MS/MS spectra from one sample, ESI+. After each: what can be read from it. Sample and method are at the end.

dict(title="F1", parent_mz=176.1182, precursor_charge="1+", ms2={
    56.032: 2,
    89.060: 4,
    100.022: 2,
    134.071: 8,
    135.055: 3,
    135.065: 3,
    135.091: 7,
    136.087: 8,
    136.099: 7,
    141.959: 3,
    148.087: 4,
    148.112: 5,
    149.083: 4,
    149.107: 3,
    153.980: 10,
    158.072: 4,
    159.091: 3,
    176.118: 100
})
The ion is C10H14N3+. This scan alone may not settle the call. Retention time: 11.8 min.

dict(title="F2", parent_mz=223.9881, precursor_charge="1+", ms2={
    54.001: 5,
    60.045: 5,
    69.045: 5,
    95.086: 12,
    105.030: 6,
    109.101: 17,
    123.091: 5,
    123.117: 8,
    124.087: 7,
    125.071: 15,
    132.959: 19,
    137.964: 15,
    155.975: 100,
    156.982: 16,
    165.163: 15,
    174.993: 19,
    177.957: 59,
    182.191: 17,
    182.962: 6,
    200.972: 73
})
Likely inorganic or metal-containing ion. (p = 0.80). Retention time: 11.8 min.

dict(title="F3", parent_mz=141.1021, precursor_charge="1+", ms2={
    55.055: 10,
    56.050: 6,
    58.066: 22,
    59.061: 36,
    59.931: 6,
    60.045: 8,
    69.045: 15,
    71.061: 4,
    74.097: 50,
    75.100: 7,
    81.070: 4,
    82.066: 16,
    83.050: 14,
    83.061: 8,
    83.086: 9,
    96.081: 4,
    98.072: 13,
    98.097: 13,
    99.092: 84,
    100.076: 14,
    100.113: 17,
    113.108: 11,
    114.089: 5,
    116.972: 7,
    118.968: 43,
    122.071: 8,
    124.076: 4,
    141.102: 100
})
Likely formula C7H12N2O ([M+H]+, ion C7H13N2O+). (p = 0.89). Retention time: 11.8 min.
Assigned peaks: 141.102 C7H13N2O+ precursor | 124.076 C7H10NO+ (loss of NH3) | 113.108 C6H13N2+ (loss of CO) | 100.076 C5H10NO+ (loss of C2H3N) | 99.092 C5H11N2+ (loss of C2H2O) | 98.097 C6H12N+ (loss of HNCO) | 96.081 C6H10N+ (loss of CH3NO) | 83.086 C6H11+ (loss of CH2N2O) | 83.061 C4H7N2+ (loss of C3H6O) | 83.050 C5H7O+ (loss of C2H6N2) | 82.066 C5H8N+ (loss of C2H5NO) | 81.070 C6H9+ (loss of CH4N2O) | 74.097 C4H12N+ (loss of C3HNO) | 71.061 C3H7N2+ (loss of C4H6O) | 69.045 C3H5N2+ (loss of C4H8O) | 60.045 C2H6NO+ (loss of C5H7N) | 59.061 C2H7N2+ (loss of C5H6O) | 58.066 C3H8N+ (loss of C4H5NO) | 56.050 C3H6N+ (loss of C4H7NO) | 55.055 C4H7+ (loss of C3H6N2O)

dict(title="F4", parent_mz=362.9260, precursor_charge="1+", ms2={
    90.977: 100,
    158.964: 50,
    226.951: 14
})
Reads as salt cluster ion (C5H5O10Na6+). (p = 0.94). Retention time: 11.8 min.

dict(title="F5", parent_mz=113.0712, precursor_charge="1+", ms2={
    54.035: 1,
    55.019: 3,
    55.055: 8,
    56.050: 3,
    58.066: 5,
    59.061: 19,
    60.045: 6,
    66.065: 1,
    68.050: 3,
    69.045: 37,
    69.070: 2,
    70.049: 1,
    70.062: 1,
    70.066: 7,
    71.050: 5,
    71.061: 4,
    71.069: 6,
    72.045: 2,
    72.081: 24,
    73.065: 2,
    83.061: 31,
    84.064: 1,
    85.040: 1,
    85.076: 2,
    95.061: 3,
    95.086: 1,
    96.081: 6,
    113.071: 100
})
Likely formula C5H8N2O ([M+H]+, ion C5H9N2O+). (p = 0.87). Retention time: 11.8 min.
Structure candidates for C5H8N2O [M+H]+, most likely first: 17% OCCn1ccnc1 | 83% not listed
Assigned peaks: 113.071 C5H9N2O+ precursor | 95.061 C5H7N2+ (loss of H2O) | 85.076 C4H9N2+ (loss of CO) | 83.061 C4H7N2+ (loss of CH2O) | 73.065 C4H9O+ (loss of CN2) | 72.045 C3H6NO+ (loss of C2H3N) | 71.061 C3H7N2+ (loss of C2H2O) | 71.050 C4H7O+ (loss of CH2N2) | 70.066 C4H8N+ (loss of HNCO) | 69.045 C3H5N2+ (loss of C2H4O) | 68.050 C4H6N+ (loss of CH3NO) | 60.045 C2H6NO+ (loss of C3H3N) | 59.061 C2H7N2+ (loss of C3H2O) | 58.066 C3H8N+ (loss of C2HNO) | 56.050 C3H6N+ (loss of C2H3NO) | 55.055 C4H7+ (loss of CH2N2O) | 55.019 C3H3O+ (loss of C2H6N2)

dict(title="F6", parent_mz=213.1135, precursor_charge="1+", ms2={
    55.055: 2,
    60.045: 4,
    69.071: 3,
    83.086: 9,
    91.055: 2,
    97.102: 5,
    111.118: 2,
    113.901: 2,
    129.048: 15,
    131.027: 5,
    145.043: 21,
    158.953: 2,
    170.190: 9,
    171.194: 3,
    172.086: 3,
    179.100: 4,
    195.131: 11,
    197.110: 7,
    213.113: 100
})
Ion formula probably C12H13N4+. Another ion of the same compound would help confirm this. Retention time: 11.8 min.

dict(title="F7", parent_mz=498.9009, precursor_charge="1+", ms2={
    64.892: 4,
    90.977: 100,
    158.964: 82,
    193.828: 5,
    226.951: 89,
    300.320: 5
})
Reads as salt cluster ion (C7H3O10F6Na6+). (p = 0.96). Retention time: 11.8 min.

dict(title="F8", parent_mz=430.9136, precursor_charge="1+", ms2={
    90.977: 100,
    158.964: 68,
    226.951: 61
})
Reads as salt cluster ion (C6H6O12Na7+). (p = 0.84). Retention time: 11.8 min.

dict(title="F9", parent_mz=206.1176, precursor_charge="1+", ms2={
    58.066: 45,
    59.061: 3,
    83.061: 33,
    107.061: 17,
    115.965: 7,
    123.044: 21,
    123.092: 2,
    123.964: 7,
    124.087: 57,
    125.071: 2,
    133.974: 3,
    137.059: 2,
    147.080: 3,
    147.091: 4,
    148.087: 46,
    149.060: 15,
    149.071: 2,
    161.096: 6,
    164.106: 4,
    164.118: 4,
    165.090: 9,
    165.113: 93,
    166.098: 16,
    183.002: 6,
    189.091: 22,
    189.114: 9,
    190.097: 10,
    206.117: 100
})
Ion formula probably C12H16NO2+. This spectrum alone may not be enough to confirm it. Retention time: 11.8 min.

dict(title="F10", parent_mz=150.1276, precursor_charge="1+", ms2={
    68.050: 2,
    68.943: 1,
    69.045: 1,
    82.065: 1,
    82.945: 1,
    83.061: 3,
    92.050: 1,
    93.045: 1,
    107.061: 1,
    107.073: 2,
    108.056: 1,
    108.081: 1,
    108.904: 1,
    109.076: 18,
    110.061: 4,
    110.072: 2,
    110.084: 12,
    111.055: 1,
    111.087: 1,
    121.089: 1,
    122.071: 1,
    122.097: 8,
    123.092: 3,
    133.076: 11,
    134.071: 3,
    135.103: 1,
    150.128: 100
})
The ion is C10H16N+. Retention time: 11.8 min.

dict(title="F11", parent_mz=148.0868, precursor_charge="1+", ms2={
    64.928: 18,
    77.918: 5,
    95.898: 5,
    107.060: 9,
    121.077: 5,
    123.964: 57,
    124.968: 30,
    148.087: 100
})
Ion formula probably C8H10N3+. Retention time: 11.7 min.

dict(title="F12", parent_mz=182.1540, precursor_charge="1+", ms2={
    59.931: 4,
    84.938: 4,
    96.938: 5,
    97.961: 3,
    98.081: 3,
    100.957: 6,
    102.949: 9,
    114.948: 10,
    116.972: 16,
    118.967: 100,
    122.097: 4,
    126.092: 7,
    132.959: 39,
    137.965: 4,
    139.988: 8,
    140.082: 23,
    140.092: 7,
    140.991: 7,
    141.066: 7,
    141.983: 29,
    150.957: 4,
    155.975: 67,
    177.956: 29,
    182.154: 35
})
Ion formula probably C11H20NO+. This spectrum alone may not be enough to confirm it. Some main peaks are unassigned, so the spectrum may be mixed. Retention time: 11.8 min.

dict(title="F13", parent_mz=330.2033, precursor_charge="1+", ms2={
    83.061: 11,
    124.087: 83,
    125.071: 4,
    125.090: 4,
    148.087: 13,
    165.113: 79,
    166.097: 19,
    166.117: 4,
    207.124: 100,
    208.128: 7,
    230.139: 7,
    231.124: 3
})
Ion formula probably C16H24N7O+. Another ion of the same compound would help confirm this. (p = 0.62). Retention time: 11.8 min.
Assigned peaks: 207.124 C10H15N4O+ | 166.097 C8H12N3O+ | 165.113 C8H13N4+ | 148.087 C8H10N3+ | 124.087 C6H10N3+ | 83.061 C4H7N2+

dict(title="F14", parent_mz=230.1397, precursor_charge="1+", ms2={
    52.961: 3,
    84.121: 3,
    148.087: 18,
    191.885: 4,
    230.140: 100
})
Likely formula C12H15N5 ([M+H]+, ion C12H16N5+). This scan alone may not settle the call. (p = 0.85). Retention time: 11.7 min.
Assigned peaks: 230.140 C12H16N5+ precursor | 148.087 C8H10N3+ (loss of C4H6N2)

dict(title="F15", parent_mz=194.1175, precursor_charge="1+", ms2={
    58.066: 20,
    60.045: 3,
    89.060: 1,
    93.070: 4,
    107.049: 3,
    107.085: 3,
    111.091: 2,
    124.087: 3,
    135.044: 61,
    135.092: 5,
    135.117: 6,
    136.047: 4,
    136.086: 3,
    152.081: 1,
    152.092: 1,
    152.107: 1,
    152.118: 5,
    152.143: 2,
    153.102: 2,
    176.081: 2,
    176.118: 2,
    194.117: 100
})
[M]+ of C11H16NO2; best candidate, uncertain: (4-carboxyphenyl)methyl-trimethylazanium, C[N+](C)(C)Cc1ccc(C(=O)O)cc1. (p = 0.53). Retention time: 11.8 min.
Structure candidates for C11H16NO2 [M]+, most likely first: 53% (4-carboxyphenyl)methyl-trimethylazanium, C[N+](C)(C)Cc1ccc(C(=O)O)cc1 | 6% (3-carboxyphenyl)methyl-trimethylazanium, C[N+](C)(C)Cc1cccc(C(=O)O)c1 | 41% not listed
Assigned peaks: 194.117 C11H16NO2+ precursor | 135.117 C10H15+ (loss of CHNO2) | 135.044 C8H7O2+ (loss of C3H9N) | 107.085 C8H11+ (loss of C3H5NO2) | 107.049 C7H7O+ (loss of C4H9NO) | 93.070 C7H9+ | 60.045 C2H6NO+ | 58.066 C3H8N+

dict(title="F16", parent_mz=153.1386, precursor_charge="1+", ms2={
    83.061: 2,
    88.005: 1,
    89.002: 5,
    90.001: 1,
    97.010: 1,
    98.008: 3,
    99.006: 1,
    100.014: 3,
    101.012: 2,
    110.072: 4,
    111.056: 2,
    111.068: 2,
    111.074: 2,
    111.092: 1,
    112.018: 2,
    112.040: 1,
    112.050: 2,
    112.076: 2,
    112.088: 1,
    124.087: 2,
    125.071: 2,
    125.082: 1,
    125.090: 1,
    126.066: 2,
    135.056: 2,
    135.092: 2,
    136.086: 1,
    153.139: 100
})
The ion is C9H17N2+. This scan alone may not settle the call. Retention time: 11.7 min.

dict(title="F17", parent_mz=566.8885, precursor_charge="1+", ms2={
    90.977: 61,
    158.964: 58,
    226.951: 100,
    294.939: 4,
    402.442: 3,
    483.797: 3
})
Likely inorganic or metal-containing ion. (p = 0.80). Retention time: 11.8 min.

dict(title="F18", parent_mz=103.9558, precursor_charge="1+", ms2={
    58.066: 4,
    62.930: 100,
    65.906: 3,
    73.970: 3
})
Likely inorganic or metal-containing ion. This scan alone may not settle the call. (p = 0.76). Retention time: 11.7 min.

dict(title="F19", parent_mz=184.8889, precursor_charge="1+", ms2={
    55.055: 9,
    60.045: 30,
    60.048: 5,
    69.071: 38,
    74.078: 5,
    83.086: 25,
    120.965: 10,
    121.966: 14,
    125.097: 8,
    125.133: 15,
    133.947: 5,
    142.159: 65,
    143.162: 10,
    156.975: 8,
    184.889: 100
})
Likely inorganic or metal-containing ion. This scan alone may not settle the call. (p = 0.78). Retention time: 11.8 min.

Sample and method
Mass spectrometer: Q Exactive
Run type: blank
Method: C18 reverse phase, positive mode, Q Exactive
Dataset: ONR Primary - Stool and Plasma
Repository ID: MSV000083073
